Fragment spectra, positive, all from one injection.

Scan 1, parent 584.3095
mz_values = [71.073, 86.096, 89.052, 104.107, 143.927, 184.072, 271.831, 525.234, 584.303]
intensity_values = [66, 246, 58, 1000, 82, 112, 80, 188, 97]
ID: Neutral losses: C3H9N to 525.234. Fragments with one fitting formula: 104.107 C5H14NO+, 86.096 C5H12N+. Commonly read as 104.107 (choline), though other structures fit. Retention 7.6 min.

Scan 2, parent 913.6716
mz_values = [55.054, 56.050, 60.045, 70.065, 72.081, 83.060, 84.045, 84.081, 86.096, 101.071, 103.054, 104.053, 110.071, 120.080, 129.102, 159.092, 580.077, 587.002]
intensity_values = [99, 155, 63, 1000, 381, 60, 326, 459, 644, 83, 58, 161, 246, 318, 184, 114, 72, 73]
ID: Fragments with one fitting formula: 159.092 C10H11N2+, 129.102 C6H13N2O+, 120.080 C8H10N+, 110.071 C5H8N3+, 103.054 C8H7+, 101.071 C4H9N2O+, 86.096 C5H12N+, 84.081 C5H10N+, 84.045 C4H6NO+, 83.060 C4H7N2+, 72.081 C4H10N+, 70.065 C4H8N+, 60.045 C2H6NO+, 56.050 C3H6N+, 55.054 C4H7+. Commonly read as 120.080 (phenylalanine immonium), 110.071 (histidine immonium), 86.096 (leucine or isoleucine immonium), though other structures fit. Retention 5.7 min.

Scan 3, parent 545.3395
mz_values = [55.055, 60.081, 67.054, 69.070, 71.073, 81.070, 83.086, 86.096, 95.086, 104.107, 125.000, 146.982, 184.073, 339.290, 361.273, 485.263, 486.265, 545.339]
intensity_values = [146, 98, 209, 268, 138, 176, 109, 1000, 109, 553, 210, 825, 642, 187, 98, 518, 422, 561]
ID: Tentative composition C26H52NNaO7P+. The selected precursor is its M+1 isotope peak. Retention 7.7 min.

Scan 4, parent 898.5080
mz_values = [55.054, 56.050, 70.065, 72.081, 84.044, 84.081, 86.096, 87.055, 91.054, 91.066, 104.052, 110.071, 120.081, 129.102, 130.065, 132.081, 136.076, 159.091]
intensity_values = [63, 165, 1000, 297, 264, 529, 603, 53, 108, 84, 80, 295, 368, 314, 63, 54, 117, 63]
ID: Fragments with one fitting formula: 159.091 C10H11N2+, 136.076 C8H10NO+, 132.081 C9H10N+, 130.065 C9H8N+, 129.102 C6H13N2O+, 120.081 C8H10N+, 110.071 C5H8N3+, 91.054 C7H7+, 87.055 C3H7N2O+, 86.096 C5H12N+, 84.081 C5H10N+, 84.044 C4H6NO+, 72.081 C4H10N+, 70.065 C4H8N+, 56.050 C3H6N+, 55.054 C4H7+. Commonly read as 120.081 (phenylalanine immonium), 110.071 (histidine immonium), 86.096 (leucine or isoleucine immonium), though other structures fit. Retention 5.3 min.

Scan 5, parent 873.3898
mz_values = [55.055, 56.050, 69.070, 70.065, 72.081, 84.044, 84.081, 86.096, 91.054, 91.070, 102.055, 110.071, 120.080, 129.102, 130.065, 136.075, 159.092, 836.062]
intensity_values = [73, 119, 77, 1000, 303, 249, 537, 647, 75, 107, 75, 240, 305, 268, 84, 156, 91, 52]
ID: Fragments with one fitting formula: 159.092 C10H11N2+, 136.075 C8H10NO+, 130.065 C9H8N+, 129.102 C6H13N2O+, 120.080 C8H10N+, 102.055 C4H8NO2+, 91.054 C7H7+, 86.096 C5H12N+, 84.081 C5H10N+, 84.044 C4H6NO+, 72.081 C4H10N+, 70.065 C4H8N+, 69.070 C5H9+, 56.050 C3H6N+, 55.055 C4H7+. Commonly read as 136.075 (tyrosine immonium), 120.080 (phenylalanine immonium), 86.096 (leucine or isoleucine immonium), though other structures fit. Retention 5.5 min.

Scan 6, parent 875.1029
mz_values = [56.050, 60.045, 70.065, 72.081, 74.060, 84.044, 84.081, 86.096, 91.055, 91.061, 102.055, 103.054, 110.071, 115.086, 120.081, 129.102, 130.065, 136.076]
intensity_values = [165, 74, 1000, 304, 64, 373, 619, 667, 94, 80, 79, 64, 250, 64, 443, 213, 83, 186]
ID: Fragments with one fitting formula: 136.076 C8H10NO+, 130.065 C9H8N+, 129.102 C6H13N2O+, 120.081 C8H10N+, 115.086 C5H11N2O+, 110.071 C5H8N3+, 103.054 C8H7+, 102.055 C4H8NO2+, 91.055 C7H7+, 86.096 C5H12N+, 84.081 C5H10N+, 84.044 C4H6NO+, 74.060 C3H8NO+, 72.081 C4H10N+, 70.065 C4H8N+, 60.045 C2H6NO+, 56.050 C3H6N+. Commonly read as 136.076 (tyrosine immonium), 120.081 (phenylalanine immonium), 110.071 (histidine immonium), though other structures fit. Retention 5.3 min.

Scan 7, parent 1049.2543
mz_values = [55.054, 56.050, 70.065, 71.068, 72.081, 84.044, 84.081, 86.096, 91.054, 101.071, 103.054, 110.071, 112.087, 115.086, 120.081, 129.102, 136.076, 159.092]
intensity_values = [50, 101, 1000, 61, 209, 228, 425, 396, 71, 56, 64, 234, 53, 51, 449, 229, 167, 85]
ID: Fragments with one fitting formula: 159.092 C10H11N2+, 136.076 C8H10NO+, 129.102 C6H13N2O+, 120.081 C8H10N+, 115.086 C5H11N2O+, 112.087 C5H10N3+, 110.071 C5H8N3+, 103.054 C8H7+, 101.071 C4H9N2O+, 91.054 C7H7+, 86.096 C5H12N+, 84.081 C5H10N+, 84.044 C4H6NO+, 72.081 C4H10N+, 70.065 C4H8N+, 56.050 C3H6N+, 55.054 C4H7+. Commonly read as 136.076 (tyrosine immonium), 120.081 (phenylalanine immonium), 110.071 (histidine immonium), though other structures fit. Retention 5.4 min.

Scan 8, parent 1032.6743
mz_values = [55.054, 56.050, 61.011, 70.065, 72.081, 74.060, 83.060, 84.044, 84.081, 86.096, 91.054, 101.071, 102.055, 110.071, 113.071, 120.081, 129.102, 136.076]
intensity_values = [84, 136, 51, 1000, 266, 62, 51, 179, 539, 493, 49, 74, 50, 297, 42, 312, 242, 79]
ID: Fragments with one fitting formula: 136.076 C8H10NO+, 129.102 C6H13N2O+, 120.081 C8H10N+, 110.071 C5H8N3+, 101.071 C4H9N2O+, 86.096 C5H12N+, 84.081 C5H10N+, 84.044 C4H6NO+, 83.060 C4H7N2+, 74.060 C3H8NO+, 72.081 C4H10N+, 70.065 C4H8N+, 56.050 C3H6N+, 55.054 C4H7+. Commonly read as 120.081 (phenylalanine immonium), 110.071 (histidine immonium), 86.096 (leucine or isoleucine immonium), though other structures fit. Retention 5.3 min.

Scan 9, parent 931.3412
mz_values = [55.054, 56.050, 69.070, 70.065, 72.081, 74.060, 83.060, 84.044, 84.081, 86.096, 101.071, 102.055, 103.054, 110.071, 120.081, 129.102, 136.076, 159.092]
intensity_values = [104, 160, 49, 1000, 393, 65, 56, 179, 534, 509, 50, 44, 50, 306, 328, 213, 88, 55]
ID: Fragments with one fitting formula: 159.092 C10H11N2+, 136.076 C8H10NO+, 129.102 C6H13N2O+, 120.081 C8H10N+, 110.071 C5H8N3+, 86.096 C5H12N+, 84.081 C5H10N+, 84.044 C4H6NO+, 83.060 C4H7N2+, 74.060 C3H8NO+, 72.081 C4H10N+, 70.065 C4H8N+, 56.050 C3H6N+, 55.054 C4H7+. Commonly read as 120.081 (phenylalanine immonium), 110.071 (histidine immonium), 86.096 (leucine or isoleucine immonium), though other structures fit. Retention 5.3 min.

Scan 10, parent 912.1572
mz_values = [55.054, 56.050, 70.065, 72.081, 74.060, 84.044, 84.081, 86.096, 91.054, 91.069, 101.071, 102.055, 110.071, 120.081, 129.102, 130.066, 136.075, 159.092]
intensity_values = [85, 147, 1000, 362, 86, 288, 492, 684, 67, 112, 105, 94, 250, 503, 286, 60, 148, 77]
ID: Fragments with one fitting formula: 159.092 C10H11N2+, 136.075 C8H10NO+, 130.066 C9H8N+, 129.102 C6H13N2O+, 120.081 C8H10N+, 110.071 C5H8N3+, 102.055 C4H8NO2+, 101.071 C4H9N2O+, 91.054 C7H7+, 86.096 C5H12N+, 84.081 C5H10N+, 84.044 C4H6NO+, 74.060 C3H8NO+, 72.081 C4H10N+, 70.065 C4H8N+, 56.050 C3H6N+, 55.054 C4H7+. Commonly read as 120.081 (phenylalanine immonium), 110.071 (histidine immonium), 86.096 (leucine or isoleucine immonium), though other structures fit. Retention 5.4 min.

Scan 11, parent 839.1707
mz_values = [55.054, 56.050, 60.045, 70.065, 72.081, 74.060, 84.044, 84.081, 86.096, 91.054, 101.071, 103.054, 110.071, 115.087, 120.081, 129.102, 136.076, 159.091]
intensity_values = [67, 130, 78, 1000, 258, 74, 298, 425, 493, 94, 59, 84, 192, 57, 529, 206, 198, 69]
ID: Fragments with one fitting formula: 159.091 C10H11N2+, 136.076 C8H10NO+, 129.102 C6H13N2O+, 120.081 C8H10N+, 115.087 C5H11N2O+, 110.071 C5H8N3+, 103.054 C8H7+, 101.071 C4H9N2O+, 91.054 C7H7+, 86.096 C5H12N+, 84.081 C5H10N+, 84.044 C4H6NO+, 74.060 C3H8NO+, 72.081 C4H10N+, 70.065 C4H8N+, 60.045 C2H6NO+, 56.050 C3H6N+, 55.054 C4H7+. Commonly read as 136.076 (tyrosine immonium), 120.081 (phenylalanine immonium), 110.071 (histidine immonium), though other structures fit. Retention 5.4 min.

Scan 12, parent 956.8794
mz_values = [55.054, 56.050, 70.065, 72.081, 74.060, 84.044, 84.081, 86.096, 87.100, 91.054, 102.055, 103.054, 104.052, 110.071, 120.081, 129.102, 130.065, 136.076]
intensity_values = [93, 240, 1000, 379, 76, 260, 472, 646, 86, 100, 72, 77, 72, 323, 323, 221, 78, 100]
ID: Fragments with one fitting formula: 136.076 C8H10NO+, 130.065 C9H8N+, 129.102 C6H13N2O+, 120.081 C8H10N+, 110.071 C5H8N3+, 103.054 C8H7+, 102.055 C4H8NO2+, 91.054 C7H7+, 86.096 C5H12N+, 84.081 C5H10N+, 84.044 C4H6NO+, 74.060 C3H8NO+, 72.081 C4H10N+, 70.065 C4H8N+, 56.050 C3H6N+, 55.054 C4H7+. Commonly read as 120.081 (phenylalanine immonium), 110.071 (histidine immonium), 86.096 (leucine or isoleucine immonium), though other structures fit. Retention 5.7 min.

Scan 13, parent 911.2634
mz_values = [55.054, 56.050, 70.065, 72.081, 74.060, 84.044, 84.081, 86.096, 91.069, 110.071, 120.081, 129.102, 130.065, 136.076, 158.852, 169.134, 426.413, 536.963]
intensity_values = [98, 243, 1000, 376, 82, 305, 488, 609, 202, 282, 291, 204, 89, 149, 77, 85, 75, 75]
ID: Fragments with one fitting formula: 169.134 C9H17N2O+, 136.076 C8H10NO+, 130.065 C9H8N+, 129.102 C6H13N2O+, 120.081 C8H10N+, 110.071 C5H8N3+, 86.096 C5H12N+, 84.081 C5H10N+, 84.044 C4H6NO+, 74.060 C3H8NO+, 72.081 C4H10N+, 70.065 C4H8N+, 56.050 C3H6N+, 55.054 C4H7+. Commonly read as 120.081 (phenylalanine immonium), 110.071 (histidine immonium), 86.096 (leucine or isoleucine immonium), though other structures fit. Retention 5.7 min.

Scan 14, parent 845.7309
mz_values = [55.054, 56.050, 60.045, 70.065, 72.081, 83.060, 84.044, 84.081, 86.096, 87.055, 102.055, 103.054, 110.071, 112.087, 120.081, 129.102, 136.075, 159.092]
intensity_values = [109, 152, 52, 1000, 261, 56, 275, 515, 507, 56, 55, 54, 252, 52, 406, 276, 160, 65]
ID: Fragments with one fitting formula: 159.092 C10H11N2+, 136.075 C8H10NO+, 120.081 C8H10N+, 112.087 C5H10N3+, 103.054 C8H7+, 102.055 C4H8NO2+, 87.055 C3H7N2O+, 86.096 C5H12N+, 84.081 C5H10N+, 84.044 C4H6NO+, 83.060 C4H7N2+, 72.081 C4H10N+, 70.065 C4H8N+, 60.045 C2H6NO+, 56.050 C3H6N+, 55.054 C4H7+. Commonly read as 136.075 (tyrosine immonium), 120.081 (phenylalanine immonium), 86.096 (leucine or isoleucine immonium), though other structures fit. Retention 5.4 min.

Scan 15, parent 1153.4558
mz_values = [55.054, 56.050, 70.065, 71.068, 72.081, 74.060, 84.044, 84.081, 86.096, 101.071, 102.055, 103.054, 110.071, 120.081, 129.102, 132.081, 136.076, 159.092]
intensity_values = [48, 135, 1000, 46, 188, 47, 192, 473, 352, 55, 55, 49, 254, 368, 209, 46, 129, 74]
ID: Fragments with one fitting formula: 159.092 C10H11N2+, 136.076 C8H10NO+, 129.102 C6H13N2O+, 120.081 C8H10N+, 110.071 C5H8N3+, 102.055 C4H8NO2+, 101.071 C4H9N2O+, 86.096 C5H12N+, 84.081 C5H10N+, 84.044 C4H6NO+, 72.081 C4H10N+, 70.065 C4H8N+, 56.050 C3H6N+. Commonly read as 120.081 (phenylalanine immonium), 110.071 (histidine immonium), 86.096 (leucine or isoleucine immonium), though other structures fit. Retention 5.3 min.

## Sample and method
Sample origin: Mus musculus
Mass spectrometer: Q Exactive
Study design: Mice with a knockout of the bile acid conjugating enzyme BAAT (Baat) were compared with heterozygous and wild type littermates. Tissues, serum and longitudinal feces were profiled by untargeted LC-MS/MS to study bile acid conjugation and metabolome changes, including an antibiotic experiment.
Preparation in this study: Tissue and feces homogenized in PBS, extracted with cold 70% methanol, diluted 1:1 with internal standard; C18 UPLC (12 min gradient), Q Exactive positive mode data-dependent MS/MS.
Extract: 70% methanol
Genotype: Baat knockout
Material: liver
Title: BAAT knockout mouse metabolome
